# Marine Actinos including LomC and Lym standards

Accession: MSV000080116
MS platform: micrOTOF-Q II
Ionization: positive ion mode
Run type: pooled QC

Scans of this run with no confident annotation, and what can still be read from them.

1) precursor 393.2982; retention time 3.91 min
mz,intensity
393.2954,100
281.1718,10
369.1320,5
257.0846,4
Ion formula probably C22H42NaO4+. (p = 0.51).
Peaks:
  281.1718 C14H26NaO4+
  393.2954 precursor
Ranked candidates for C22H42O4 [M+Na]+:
  Dioctyl adipate, CCCCCCCCOC(=O)CCCCC(=O)OCCCCCCCC 0.31
  other 0.69

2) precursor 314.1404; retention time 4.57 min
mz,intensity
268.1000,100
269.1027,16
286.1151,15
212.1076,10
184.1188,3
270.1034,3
Likely Coumarin 314, CCOC(=O)c1cc2cc3c4c(c2oc1=O)CCCN4CCC3 (C18H19NO4, [M+H]+). (p = 0.85).
Peaks:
  212.1076 C14H14NO+
  268.1000 C16H14NO3+ (C2H6O lost)
Ranked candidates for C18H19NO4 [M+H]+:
  Coumarin 314, CCOC(=O)c1cc2cc3c4c(c2oc1=O)CCCN4CCC3 0.85
  other 0.15

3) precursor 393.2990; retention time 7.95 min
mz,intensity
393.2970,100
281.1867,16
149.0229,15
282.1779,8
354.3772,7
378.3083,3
Ion formula probably C22H42NaO4+. A better scan would help confirm this.

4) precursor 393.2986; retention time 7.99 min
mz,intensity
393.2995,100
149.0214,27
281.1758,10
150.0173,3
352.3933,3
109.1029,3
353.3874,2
Ion C22H42NaO4+, likely [M+Na]+ of C22H42O4; structure open. A better scan would help confirm this. (p = 0.77).
Peaks:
  109.1029 C8H13+
  281.1758 C14H26NaO4+
  393.2995 precursor
Ranked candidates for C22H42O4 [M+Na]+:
  Dioctyl adipate, CCCCCCCCOC(=O)CCCCC(=O)OCCCCCCCC 0.16
  other 0.84

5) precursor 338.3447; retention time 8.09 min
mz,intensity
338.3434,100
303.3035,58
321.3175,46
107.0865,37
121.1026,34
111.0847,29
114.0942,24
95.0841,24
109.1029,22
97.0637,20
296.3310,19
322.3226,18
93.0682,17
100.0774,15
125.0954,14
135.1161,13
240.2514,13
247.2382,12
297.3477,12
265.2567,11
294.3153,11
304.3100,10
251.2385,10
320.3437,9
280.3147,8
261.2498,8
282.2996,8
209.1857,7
Tentatively the lipid FA 22:1 amide (C22H43NO, [M+H]+). (p = 0.58).
Peaks:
  93.0682 C7H9+
  95.0841 C7H11+
  97.0637 C6H9O+
  100.0774 C5H10NO+
  107.0865 C8H11+
  109.1029 C8H13+
  121.1026 C9H13+
  125.0954 C8H13O+
  135.1161 C10H15+
  251.2385 C17H31O+ (C5H13N lost)
  294.3153 C20H40N+ (C2H4O lost)
  296.3310 C20H42N+ (C2H2O lost)
  303.3035 C22H39+ (H2O + NH3 lost)
  321.3175 C22H41O+ (NH3 lost)
  338.3434 precursor

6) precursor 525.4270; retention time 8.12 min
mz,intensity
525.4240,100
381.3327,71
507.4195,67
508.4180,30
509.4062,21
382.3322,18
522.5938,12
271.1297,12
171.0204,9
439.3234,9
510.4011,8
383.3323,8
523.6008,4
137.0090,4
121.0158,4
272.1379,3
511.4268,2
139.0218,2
Formula candidates: C30H57N2O5+ (score 0.44, explains 82%). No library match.

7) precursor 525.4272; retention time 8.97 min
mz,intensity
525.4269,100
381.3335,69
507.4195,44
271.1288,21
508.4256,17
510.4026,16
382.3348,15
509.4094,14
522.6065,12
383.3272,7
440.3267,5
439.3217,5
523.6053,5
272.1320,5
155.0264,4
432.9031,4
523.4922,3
Formula candidates: C30H57N2O5+ (score 0.51, explains 80%). If right, neutral C30H56N2O5, [M+H]+. Under C30H57N2O5+: assigned ions: 507.4195 C30H55N2O4+, 439.3217 C24H43N2O5+, 381.3335 C24H45O3+, 271.1288 C12H19N2O5+. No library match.
